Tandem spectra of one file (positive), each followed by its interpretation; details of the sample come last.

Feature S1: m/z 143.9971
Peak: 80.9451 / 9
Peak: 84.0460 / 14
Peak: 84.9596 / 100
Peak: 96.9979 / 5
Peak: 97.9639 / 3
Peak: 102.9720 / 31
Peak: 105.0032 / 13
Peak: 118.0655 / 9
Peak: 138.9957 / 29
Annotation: Reads as inorganic or metal-containing ion. Observed at 2.1 min.

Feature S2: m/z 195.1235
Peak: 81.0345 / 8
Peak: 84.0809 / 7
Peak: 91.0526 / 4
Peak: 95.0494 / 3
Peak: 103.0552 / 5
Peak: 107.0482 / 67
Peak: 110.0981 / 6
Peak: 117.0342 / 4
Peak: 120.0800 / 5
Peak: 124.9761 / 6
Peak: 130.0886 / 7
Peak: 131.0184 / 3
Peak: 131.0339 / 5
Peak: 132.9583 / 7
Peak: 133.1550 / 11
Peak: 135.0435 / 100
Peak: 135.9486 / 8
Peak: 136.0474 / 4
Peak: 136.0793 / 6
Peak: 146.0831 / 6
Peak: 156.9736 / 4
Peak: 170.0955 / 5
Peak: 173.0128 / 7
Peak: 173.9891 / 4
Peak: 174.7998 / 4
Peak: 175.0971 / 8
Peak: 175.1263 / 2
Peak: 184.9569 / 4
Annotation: Fragments with one fitting formula: 84.0809 C5H10N+. Ranked ion formulas (unconfirmed): C9H15N4O+ (score 0.42, explains 53%). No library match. Observed at 2.2 min.

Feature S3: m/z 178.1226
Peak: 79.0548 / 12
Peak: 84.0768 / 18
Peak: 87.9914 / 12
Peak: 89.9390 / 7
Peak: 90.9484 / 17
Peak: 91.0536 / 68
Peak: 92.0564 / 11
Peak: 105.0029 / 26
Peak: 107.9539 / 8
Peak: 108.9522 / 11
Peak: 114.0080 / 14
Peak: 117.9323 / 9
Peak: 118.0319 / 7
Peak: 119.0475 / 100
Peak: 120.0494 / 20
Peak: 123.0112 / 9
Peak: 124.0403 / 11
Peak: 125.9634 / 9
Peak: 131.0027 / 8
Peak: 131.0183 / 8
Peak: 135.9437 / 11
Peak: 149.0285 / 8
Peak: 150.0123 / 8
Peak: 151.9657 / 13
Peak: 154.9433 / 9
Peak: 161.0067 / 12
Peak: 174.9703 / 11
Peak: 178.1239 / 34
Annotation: Ion formula C11H16NO+; adduct and structure open. Some main peaks are unassigned, so the spectrum may be mixed. Observed at 2.2 min.

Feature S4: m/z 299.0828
Peak: 81.0471 / 4
Peak: 84.0424 / 3
Peak: 84.0802 / 11 (C5H10N+)
Peak: 86.0946 / 3
Peak: 92.0249 / 2
Peak: 93.0459 / 2
Peak: 97.0290 / 7 (C5H5O2+)
Peak: 110.0564 / 3
Peak: 110.0676 / 3
Peak: 113.0625 / 2
Peak: 119.0345 / 19
Peak: 120.0399 / 2
Peak: 128.0708 / 2
Peak: 135.0358 / 3
Peak: 135.8777 / 2
Peak: 136.0618 / 100
Peak: 137.0442 / 8
Peak: 137.0642 / 6
Peak: 138.0371 / 2
Peak: 140.0858 / 3
Peak: 150.0908 / 2
Peak: 152.0576 / 5
Peak: 164.1062 / 2
Peak: 175.9908 / 2
Peak: 194.0081 / 3
Peak: 220.9716 / 2
Peak: 284.1562 / 2
Peak: 299.0840 / 4 (C11H15N4O4S+ precursor)
Annotation: Ion formula probably C11H15N4O4S+. This spectrum alone may not be enough to confirm it. Observed at 2.2 min.
Structure candidates for C11H14N4O4S [M+H]+, most likely first: 37% 5'-Methylthioinosine, CSCC1OC(n2cnc3c(=O)[nH]cnc32)C(O)C1O | 3% CSC1OC(Cn2cnc3c(=O)[nH]cnc32)C(O)C1O | 60% none of these

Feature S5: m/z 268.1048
Peak: 82.0654 / 9 (C5H8N+)
Peak: 83.0594 / 7 (C4H7N2+)
Peak: 84.0476 / 17
Peak: 84.0800 / 32 (C5H10N+)
Peak: 86.0968 / 12
Peak: 87.0796 / 8 (C5H11O+)
Peak: 88.0401 / 6 (C3H6NO2+)
Peak: 90.9513 / 8
Peak: 99.9471 / 9
Peak: 112.0514 / 8 (C4H6N3O+)
Peak: 112.0888 / 6
Peak: 119.0362 / 7
Peak: 129.1007 / 19
Peak: 130.0885 / 6
Peak: 136.0613 / 100 (C5H6N5+)
Peak: 136.9996 / 6
Peak: 137.0623 / 26
Peak: 138.9837 / 8
Peak: 143.0763 / 6
Peak: 145.0424 / 6
Peak: 149.0071 / 6
Peak: 152.0704 / 10 (C8H10NO2+)
Peak: 168.0317 / 7
Peak: 184.0955 / 6
Peak: 189.0924 / 7
Peak: 193.1333 / 6
Peak: 200.0819 / 6
Peak: 236.1455 / 6
Annotation: Likely formula C10H13N5O4 ([M+H]+, ion C10H14N5O4+). Observed at 2.2 min.
Structure candidates for C10H13N5O4 [M+H]+, most likely first: 10% Adenosine, Nc1ncnc2c1ncn2C1OC(CO)C(O)C1O | 90% none of these

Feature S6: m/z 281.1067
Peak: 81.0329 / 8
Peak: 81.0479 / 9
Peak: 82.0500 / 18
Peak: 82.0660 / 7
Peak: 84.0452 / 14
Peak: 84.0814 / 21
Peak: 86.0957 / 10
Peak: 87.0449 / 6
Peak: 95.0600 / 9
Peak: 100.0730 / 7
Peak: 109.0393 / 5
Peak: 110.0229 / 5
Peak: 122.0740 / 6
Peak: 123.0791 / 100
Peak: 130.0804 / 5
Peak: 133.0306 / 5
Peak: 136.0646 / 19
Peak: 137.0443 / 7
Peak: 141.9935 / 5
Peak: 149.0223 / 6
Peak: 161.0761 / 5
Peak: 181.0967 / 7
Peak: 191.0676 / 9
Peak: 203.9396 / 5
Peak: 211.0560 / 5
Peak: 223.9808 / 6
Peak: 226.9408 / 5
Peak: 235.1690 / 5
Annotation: Fragments with one fitting formula: 87.0449 C4H7O2+, 86.0957 C5H12N+, 84.0814 C5H10N+, 84.0452 C4H6NO+, 82.0660 C5H8N+. Possible markers: 84.0814 (lysine or pipecolate immonium). Ranked ion formulas (unconfirmed): C12H17N4O2S+ (score 0.22, explains 76%). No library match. Observed at 2.2 min.

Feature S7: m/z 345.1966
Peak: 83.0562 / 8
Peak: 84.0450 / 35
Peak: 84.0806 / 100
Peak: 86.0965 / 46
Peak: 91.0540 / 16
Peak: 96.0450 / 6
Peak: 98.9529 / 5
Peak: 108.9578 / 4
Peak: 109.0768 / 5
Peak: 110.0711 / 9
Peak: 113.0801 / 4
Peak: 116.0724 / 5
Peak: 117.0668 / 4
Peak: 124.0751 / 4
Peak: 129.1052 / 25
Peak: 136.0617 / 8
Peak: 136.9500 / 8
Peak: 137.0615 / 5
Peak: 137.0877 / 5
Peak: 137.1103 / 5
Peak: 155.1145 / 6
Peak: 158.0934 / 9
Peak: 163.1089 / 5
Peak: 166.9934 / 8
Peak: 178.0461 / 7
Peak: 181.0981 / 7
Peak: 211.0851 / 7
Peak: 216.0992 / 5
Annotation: Fragments with one fitting formula: 91.0540 C7H7+, 86.0965 C5H12N+, 84.0806 C5H10N+, 84.0450 C4H6NO+. Possible markers: 91.0540 (benzyl or tropylium), 86.0965 (leucine or isoleucine immonium), 84.0806 (lysine or pipecolate immonium). Formula: undetermined. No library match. Observed at 2.2 min.

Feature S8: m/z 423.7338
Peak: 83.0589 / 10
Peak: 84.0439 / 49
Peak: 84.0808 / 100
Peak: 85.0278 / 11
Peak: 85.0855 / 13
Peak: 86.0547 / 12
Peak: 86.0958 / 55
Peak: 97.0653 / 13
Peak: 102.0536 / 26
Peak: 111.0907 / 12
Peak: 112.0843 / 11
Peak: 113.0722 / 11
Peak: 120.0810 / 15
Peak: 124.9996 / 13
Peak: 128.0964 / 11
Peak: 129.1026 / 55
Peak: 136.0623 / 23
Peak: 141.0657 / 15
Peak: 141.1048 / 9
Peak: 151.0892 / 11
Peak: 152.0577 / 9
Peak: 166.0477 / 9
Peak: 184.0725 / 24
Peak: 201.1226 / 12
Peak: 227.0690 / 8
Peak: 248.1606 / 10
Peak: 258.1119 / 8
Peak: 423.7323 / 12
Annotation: Fragments with one fitting formula: 120.0810 C8H10N+, 102.0536 C4H8NO2+, 86.0958 C5H12N+, 84.0808 C5H10N+. Possible markers: 120.0810 (phenylalanine immonium), 84.0808 (lysine or pipecolate immonium). Formula: undetermined. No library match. Observed at 2.2 min.

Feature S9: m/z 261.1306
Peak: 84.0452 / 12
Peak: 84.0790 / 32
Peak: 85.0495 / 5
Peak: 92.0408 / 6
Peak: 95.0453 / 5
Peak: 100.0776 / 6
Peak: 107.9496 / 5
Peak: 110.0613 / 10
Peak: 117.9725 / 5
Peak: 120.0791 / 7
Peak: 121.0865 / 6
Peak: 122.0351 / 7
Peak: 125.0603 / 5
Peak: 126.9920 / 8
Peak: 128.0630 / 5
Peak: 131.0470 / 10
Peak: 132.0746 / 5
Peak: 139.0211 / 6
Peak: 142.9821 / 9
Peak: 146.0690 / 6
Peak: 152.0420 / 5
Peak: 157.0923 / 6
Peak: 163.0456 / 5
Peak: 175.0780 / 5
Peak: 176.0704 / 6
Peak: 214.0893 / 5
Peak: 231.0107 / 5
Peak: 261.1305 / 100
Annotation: Formula: undetermined. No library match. Observed at 2.2 min.

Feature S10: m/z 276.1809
Peak: 81.0656 / 9
Peak: 83.0466 / 17
Peak: 84.0436 / 17 (C4H6NO+)
Peak: 84.0809 / 21 (C5H10N+)
Peak: 85.0293 / 100 (C4H5O2+)
Peak: 86.0346 / 8
Peak: 86.0962 / 12 (C5H12N+)
Peak: 100.0752 / 9 (C5H10NO+)
Peak: 100.1295 / 8
Peak: 109.0637 / 8 (C7H9O+)
Peak: 115.0518 / 9
Peak: 119.0464 / 10
Peak: 120.0538 / 9
Peak: 121.0944 / 10
Peak: 122.1005 / 9
Peak: 126.0543 / 8 (C6H8NO2+)
Peak: 127.0387 / 10 (C6H7O3+)
Peak: 133.0328 / 8
Peak: 134.0594 / 8 (C8H8NO+)
Peak: 152.9888 / 10
Peak: 161.1157 / 9 (C8H17O3+)
Peak: 187.1342 / 9 (C10H19O3+ loss of C3H7NO2)
Peak: 189.0736 / 10
Peak: 203.9298 / 11
Peak: 226.0718 / 10
Peak: 248.0332 / 9
Peak: 249.1236 / 8
Peak: 259.1184 / 11
Annotation: Likely formula C13H25NO5 ([M+H]+, ion C13H26NO5+). This scan alone may not settle the call. Observed at 2.2 min.

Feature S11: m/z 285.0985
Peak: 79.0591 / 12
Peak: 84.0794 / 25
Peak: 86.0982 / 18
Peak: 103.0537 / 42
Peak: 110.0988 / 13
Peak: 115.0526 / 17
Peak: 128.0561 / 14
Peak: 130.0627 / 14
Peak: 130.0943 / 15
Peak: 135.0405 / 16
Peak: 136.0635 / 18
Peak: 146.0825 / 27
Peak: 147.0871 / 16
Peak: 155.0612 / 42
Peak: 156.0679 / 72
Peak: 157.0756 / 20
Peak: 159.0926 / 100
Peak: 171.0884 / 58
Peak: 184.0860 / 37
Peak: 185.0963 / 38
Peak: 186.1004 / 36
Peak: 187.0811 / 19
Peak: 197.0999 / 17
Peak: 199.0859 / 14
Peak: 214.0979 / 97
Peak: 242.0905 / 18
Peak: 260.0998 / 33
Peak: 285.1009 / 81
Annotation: Fragments with one fitting formula: 84.0794 C5H10N+. Possible markers: 84.0794 (lysine or pipecolate immonium). Ranked ion formulas (unconfirmed): C14H13N4O3+ (score 0.43, explains 79%). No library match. Observed at 2.3 min.

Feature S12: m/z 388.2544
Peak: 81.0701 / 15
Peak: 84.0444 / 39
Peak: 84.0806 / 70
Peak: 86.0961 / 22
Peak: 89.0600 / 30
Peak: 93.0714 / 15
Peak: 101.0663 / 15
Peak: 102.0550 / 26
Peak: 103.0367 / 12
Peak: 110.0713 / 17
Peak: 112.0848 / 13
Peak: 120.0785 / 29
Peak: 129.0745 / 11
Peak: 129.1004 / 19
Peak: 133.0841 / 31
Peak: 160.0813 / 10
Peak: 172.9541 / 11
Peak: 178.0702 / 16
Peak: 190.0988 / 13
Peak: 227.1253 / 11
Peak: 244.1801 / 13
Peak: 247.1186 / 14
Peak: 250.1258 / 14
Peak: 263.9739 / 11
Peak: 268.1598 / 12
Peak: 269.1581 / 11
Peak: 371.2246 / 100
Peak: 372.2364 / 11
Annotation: Fragments with one fitting formula: 102.0550 C4H8NO2+, 89.0600 C4H9O2+, 86.0961 C5H12N+, 84.0806 C5H10N+, 84.0444 C4H6NO+, 81.0701 C6H9+. Possible markers: 89.0600 (polyethylene glycol unit), 86.0961 (leucine or isoleucine immonium), 84.0806 (lysine or pipecolate immonium). Formula: undetermined. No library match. Observed at 2.3 min.

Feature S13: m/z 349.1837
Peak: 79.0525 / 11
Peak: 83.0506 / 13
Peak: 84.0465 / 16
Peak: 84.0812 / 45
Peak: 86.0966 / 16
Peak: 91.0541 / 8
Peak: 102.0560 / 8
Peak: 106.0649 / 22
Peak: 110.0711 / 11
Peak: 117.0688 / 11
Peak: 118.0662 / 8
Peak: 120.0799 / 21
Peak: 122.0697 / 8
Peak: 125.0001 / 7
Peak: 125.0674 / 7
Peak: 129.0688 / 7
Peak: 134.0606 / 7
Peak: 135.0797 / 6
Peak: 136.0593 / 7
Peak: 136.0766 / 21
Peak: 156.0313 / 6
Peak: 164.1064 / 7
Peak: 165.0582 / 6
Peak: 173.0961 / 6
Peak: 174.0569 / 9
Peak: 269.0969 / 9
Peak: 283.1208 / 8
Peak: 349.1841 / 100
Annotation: Fragments with one fitting formula: 136.0766 C8H10NO+, 118.0662 C8H8N+, 106.0649 C7H8N+, 102.0560 C4H8NO2+, 91.0541 C7H7+, 86.0966 C5H12N+, 84.0812 C5H10N+. Possible markers: 136.0766 (tyrosine immonium), 91.0541 (benzyl or tropylium), 86.0966 (leucine or isoleucine immonium). Formula: undetermined. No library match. Observed at 2.3 min.

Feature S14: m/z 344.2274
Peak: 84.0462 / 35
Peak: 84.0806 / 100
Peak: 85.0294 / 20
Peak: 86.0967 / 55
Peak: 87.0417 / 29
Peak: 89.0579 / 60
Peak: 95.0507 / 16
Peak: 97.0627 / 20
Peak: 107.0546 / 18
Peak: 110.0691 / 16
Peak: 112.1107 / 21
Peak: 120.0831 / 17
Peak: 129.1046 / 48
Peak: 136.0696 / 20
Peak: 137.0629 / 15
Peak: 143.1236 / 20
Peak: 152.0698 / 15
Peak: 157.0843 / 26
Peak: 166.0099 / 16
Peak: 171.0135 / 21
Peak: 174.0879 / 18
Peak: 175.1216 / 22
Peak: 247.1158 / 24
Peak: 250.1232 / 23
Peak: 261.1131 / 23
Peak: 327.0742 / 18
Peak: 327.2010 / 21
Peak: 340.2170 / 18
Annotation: Precursor loses NH3 to 327.2010. Fragments with one fitting formula: 112.1107 C7H14N+, 86.0967 C5H12N+, 85.0294 C4H5O2+, 84.0806 C5H10N+. Possible markers: 86.0967 (leucine or isoleucine immonium), 84.0806 (lysine or pipecolate immonium). Formula: undetermined. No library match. Observed at 2.3 min.

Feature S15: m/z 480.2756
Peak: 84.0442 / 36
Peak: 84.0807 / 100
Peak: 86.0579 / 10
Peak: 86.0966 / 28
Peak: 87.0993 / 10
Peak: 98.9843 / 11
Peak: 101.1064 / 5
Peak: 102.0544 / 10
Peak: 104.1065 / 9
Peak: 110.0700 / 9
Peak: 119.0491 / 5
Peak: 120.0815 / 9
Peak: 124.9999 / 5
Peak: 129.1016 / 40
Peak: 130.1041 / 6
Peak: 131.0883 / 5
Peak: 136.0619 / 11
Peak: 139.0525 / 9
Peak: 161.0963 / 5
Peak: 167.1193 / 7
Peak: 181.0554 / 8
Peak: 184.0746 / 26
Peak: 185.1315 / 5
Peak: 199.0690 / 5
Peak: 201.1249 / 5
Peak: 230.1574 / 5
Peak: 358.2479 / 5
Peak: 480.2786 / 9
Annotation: Fragments with one fitting formula: 120.0815 C8H10N+, 104.1065 C5H14NO+, 102.0544 C4H8NO2+, 101.1064 C5H13N2+, 86.0966 C5H12N+, 84.0807 C5H10N+, 84.0442 C4H6NO+. Possible markers: 84.0807 (lysine or pipecolate immonium), 84.0442 (glutamate or glutamine fragment). Formula: undetermined. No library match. Observed at 2.3 min.

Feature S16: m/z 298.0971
Peak: 79.0550 / 14 (C6H7+)
Peak: 81.0352 / 16
Peak: 83.0476 / 18
Peak: 84.0427 / 16
Peak: 84.0825 / 16
Peak: 85.0291 / 16 (C4H5O2+)
Peak: 86.0965 / 15 (C5H12N+)
Peak: 91.0538 / 40 (C7H7+)
Peak: 92.0244 / 10 (C4H2N3+)
Peak: 95.0476 / 16
Peak: 95.0608 / 10 (C5H7N2+)
Peak: 96.0542 / 10 (C4H6N3+)
Peak: 97.0673 / 10
Peak: 105.0439 / 15 (C6H5N2+)
Peak: 105.0705 / 16 (C8H9+)
Peak: 110.0713 / 21 (C5H8N3+)
Peak: 120.0807 / 15 (C8H10N+)
Peak: 123.0812 / 11 (C8H11O+)
Peak: 129.1012 / 16 (C6H13N2O+)
Peak: 130.0792 / 10
Peak: 130.1026 / 16
Peak: 131.0817 / 12 (C5H11N2O2+)
Peak: 135.0465 / 14 (C5H11O2S+)
Peak: 136.0608 / 100 (C5H6N5+)
Peak: 138.0908 / 12 (C8H12NO+)
Peak: 151.0753 / 15
Peak: 177.0839 / 13
Peak: 261.1452 / 10
Annotation: [M+H]+ of C11H15N5O3S; probably 5'-methylthioadenosine, CSCC1OC(n2cnc3c(N)ncnc32)C(O)C1O or a near isomer. This scan alone may not settle the call. Observed at 2.3 min.
Structure candidates for C11H15N5O3S [M+H]+, most likely first: 41% 5'-methylthioadenosine, CSCC1OC(n2cnc3c(N)ncnc32)C(O)C1O | 3% CC1(n2cnc3c(N)ncnc32)OC(CO)C(O)C1S | 56% none of these

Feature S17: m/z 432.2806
Peak: 79.0556 / 17
Peak: 84.0444 / 17
Peak: 84.0801 / 99
Peak: 86.0948 / 37
Peak: 89.0601 / 100 (C4H9O2+)
Peak: 91.0530 / 17 (C7H7+)
Peak: 97.0394 / 14
Peak: 105.0425 / 18
Peak: 105.0702 / 28 (C8H9+)
Peak: 110.0717 / 18
Peak: 111.0450 / 14 (C6H7O2+)
Peak: 120.0810 / 45
Peak: 123.0550 / 16
Peak: 124.9993 / 16
Peak: 129.1056 / 18
Peak: 133.0853 / 42 (C6H13O3+)
Peak: 138.0552 / 17
Peak: 139.0770 / 16
Peak: 141.0968 / 22
Peak: 157.1083 / 22
Peak: 177.1089 / 18
Peak: 185.1091 / 14
Peak: 209.0938 / 15
Peak: 215.1397 / 13
Peak: 264.0285 / 14
Peak: 415.2573 / 66
Peak: 416.2609 / 31
Peak: 432.2818 / 41 (C18H42NO10+ precursor)
Annotation: Ion formula probably C18H42NO10+. This spectrum alone may not be enough to confirm it. Observed at 2.3 min.

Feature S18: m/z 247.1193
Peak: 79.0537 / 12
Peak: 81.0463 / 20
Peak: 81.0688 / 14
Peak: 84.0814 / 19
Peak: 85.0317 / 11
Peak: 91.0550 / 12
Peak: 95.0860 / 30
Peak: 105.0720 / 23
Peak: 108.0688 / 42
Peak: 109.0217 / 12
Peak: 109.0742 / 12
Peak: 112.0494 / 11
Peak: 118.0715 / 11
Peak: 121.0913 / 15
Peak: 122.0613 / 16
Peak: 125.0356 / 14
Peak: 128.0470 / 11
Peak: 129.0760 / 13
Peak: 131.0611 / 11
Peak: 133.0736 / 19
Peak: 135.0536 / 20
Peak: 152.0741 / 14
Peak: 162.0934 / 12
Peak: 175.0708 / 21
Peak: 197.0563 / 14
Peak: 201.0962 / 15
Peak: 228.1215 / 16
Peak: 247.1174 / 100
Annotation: Fragments with one fitting formula: 112.0494 C4H6N3O+, 95.0860 C7H11+, 91.0550 C7H7+, 84.0814 C5H10N+. Possible markers: 91.0550 (benzyl or tropylium), 84.0814 (lysine or pipecolate immonium). Formula: undetermined. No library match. Observed at 2.3 min.

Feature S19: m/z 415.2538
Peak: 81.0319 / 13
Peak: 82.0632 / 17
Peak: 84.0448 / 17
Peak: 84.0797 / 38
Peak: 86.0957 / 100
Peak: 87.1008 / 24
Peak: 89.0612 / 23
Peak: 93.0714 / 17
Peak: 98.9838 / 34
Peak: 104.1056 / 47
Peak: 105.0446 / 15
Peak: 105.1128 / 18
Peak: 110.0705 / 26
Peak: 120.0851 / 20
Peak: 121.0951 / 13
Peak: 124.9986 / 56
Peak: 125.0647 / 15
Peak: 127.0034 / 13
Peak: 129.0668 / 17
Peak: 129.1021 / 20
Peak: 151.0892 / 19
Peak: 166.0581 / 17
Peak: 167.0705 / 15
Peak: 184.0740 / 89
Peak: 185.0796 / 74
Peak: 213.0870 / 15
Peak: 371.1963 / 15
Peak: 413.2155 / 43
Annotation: Fragments with one fitting formula: 127.0034 C5H3O4+, 105.1128 C3H13N4+, 104.1056 C5H14NO+, 86.0957 C5H12N+, 84.0797 C5H10N+, 84.0448 C4H6NO+. Possible markers: 104.1056 (choline), 84.0797 (lysine or pipecolate immonium), 84.0448 (glutamate or glutamine fragment). Formula: undetermined. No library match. Observed at 2.3 min.

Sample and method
Organism or sample type: Mus musculus
MS platform: maXis
Sample: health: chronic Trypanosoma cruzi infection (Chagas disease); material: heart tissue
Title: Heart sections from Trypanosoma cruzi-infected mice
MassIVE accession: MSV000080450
